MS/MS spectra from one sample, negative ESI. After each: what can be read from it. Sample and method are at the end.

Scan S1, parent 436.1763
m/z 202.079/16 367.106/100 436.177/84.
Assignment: Ion C25H26NO6-, likely [M-H]- of C25H27NO6; structure open. A better scan would help confirm this. (p = 0.90).
Assigned peaks: 367.106 = C20H17NO6-• | 436.177 = C25H26NO6- precursor

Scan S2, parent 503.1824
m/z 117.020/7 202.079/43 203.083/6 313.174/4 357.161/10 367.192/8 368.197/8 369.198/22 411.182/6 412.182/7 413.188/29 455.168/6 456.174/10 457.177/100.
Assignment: Tentative composition C26H29O10-. The selected precursor is its M+2 isotope peak.

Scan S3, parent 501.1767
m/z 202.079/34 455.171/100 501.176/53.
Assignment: The ion is C26H29O10-. (p = 1.00).
Assigned peaks: 455.171 = C25H27O8- | 501.176 = C26H29O10- precursor

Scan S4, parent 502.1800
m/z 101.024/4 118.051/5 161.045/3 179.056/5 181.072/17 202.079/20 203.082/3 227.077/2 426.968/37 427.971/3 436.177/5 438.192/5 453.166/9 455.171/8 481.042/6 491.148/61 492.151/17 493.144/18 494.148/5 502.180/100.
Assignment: The ion is C26H29O10-. The selected precursor is its M+1 isotope peak.

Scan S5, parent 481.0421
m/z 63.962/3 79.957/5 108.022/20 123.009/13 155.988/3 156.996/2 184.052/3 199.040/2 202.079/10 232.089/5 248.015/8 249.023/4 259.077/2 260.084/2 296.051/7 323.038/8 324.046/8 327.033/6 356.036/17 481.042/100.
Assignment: [M-H]- of C24H18O7S2; best candidate, uncertain: O=S(=O)(c1ccc(O)cc1)c1ccc(Oc2ccc(S(=O)(=O)c3ccc(O)cc3)cc2)cc1. Likely class: Benzene and substituted derivatives. (p = 0.54).
Possible structures for C24H18O7S2 [M-H]- (probability): O=S(=O)(c1ccc(O)cc1)c1ccc(Oc2ccc(S(=O)(=O)c3ccc(O)cc3)cc2)cc1, p=0.54 | O=S(=O)(c1ccc(Oc2ccc(S(=O)(=O)c3ccccc3O)cc2)cc1)c1ccccc1O, p=0.04 | none of these, p=0.42
Assigned peaks: 108.022 = C6H4O2-• | 155.988 = C6H4O3S-• | 156.996 = C6H5O3S- | 184.052 = C12H8O2-• | 199.040 = C12H7O3- | 232.089 = C17H12O-• | 248.015 = C12H8O4S-• | 249.023 = C12H9O4S- | 259.077 = C18H11O2- | 260.084 = C18H12O2-• | 296.051 = C17H12O3S-• | 323.038 = C18H11O4S- | 324.046 = C18H12O4S-• | 327.033 = C17H11O5S- | 356.036 = C18H12O6S-• | 481.042 = C24H17O7S2- precursor

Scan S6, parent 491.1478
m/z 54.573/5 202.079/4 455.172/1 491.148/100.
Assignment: The ion is C25H28ClO8-. Another ion of the same compound would help confirm this.

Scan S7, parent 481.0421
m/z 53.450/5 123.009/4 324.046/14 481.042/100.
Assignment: Tentative composition C24H17O7S2-. A better scan would help confirm this. (p = 0.72).
Possible structures for C24H18O7S2 [M-H]- (probability): O=S(=O)(c1ccc(O)cc1)c1ccc(Oc2ccc(S(=O)(=O)c3ccc(O)cc3)cc2)cc1, p=0.15 | none of these, p=0.85
Assigned peaks: 324.046 = C18H12O4S-• | 481.042 = C24H17O7S2- precursor

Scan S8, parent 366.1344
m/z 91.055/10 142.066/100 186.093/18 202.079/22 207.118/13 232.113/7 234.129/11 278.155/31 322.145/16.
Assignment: Tentative composition C21H20NO5-. (p = 0.64).
Assigned peaks: 91.055 = C7H7- | 142.066 = C10H8N- | 186.093 = C12H12NO- | 207.118 = C16H15- | 232.113 = C17H14N- | 234.129 = C17H16N- | 278.155 = C19H20NO- | 322.145 = C20H20NO3-

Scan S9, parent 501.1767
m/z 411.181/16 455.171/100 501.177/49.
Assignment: The ion is C26H29O10-. A better scan would help confirm this. (p = 0.98).
Assigned peaks: 411.181 = C24H27O6- | 455.171 = C25H27O8- | 501.177 = C26H29O10- precursor

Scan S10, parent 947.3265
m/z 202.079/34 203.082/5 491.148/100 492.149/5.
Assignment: Tentative composition C50H56ClO16-. Another ion of the same compound would help confirm this. (p = 0.86).
Assigned peaks: 491.148 = C25H28ClO8-

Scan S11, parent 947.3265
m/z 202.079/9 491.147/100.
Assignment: The ion is C50H56ClO16-. Another ion of the same compound would help confirm this. (p = 0.91).
Assigned peaks: 491.147 = C25H28ClO8-

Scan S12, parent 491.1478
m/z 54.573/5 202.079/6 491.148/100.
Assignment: [M+Cl]- of C25H28O8; best candidate, uncertain: Dehydroaustinol, C=C1C2(C=CC(=O)OC2(C)C)CCC2(C)C13OC14C(=O)OC(C)(C(=C)C12C(=O)OC4C)C3O. Likely class: Furopyrans. Another ion of the same compound would help confirm this. (p = 0.54).

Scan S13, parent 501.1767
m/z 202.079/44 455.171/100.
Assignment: The ion is C26H29O10-. (p = 1.00).
Assigned peaks: 455.171 = C25H27O8-

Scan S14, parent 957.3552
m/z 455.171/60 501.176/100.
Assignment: The ion is C51H57O18-. Another ion of the same compound would help confirm this. (p = 0.91).
Assigned peaks: 455.171 = C25H27O8- | 501.176 = C26H29O10-

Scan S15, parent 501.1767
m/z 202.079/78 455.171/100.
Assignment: The ion is C26H29O10-. (p = 1.00).
Assigned peaks: 455.171 = C25H27O8-

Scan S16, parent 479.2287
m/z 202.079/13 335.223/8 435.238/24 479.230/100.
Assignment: Tentative composition C25H35O9-. (p = 0.53).
Assigned peaks: 335.223 = C20H31O4- | 435.238 = C24H35O7- | 479.230 = C25H35O9- precursor

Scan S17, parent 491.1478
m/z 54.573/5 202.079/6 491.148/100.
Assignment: [M+Cl]- of C25H28O8; best candidate, uncertain: Dehydroaustinol, C=C1C2(C=CC(=O)OC2(C)C)CCC2(C)C13OC14C(=O)OC(C)(C(=C)C12C(=O)OC4C)C3O. Likely class: Furopyrans. Another ion of the same compound would help confirm this. (p = 0.54).

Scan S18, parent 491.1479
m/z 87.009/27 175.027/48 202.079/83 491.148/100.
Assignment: [M+Cl]- of C25H28O8; best candidate, uncertain: Dehydroaustinol, C=C1C2(C=CC(=O)OC2(C)C)CCC2(C)C13OC14C(=O)OC(C)(C(=C)C12C(=O)OC4C)C3O. Likely class: Furopyrans. Another ion of the same compound would help confirm this. (p = 0.53).
Assigned peaks: 87.009 = C3H3O3- | 491.148 = C25H28ClO8- precursor

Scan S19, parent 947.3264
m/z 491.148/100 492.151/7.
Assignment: The ion is C50H56ClO16-. Another ion of the same compound would help confirm this. (p = 0.91).
Assigned peaks: 491.148 = C25H28ClO8-
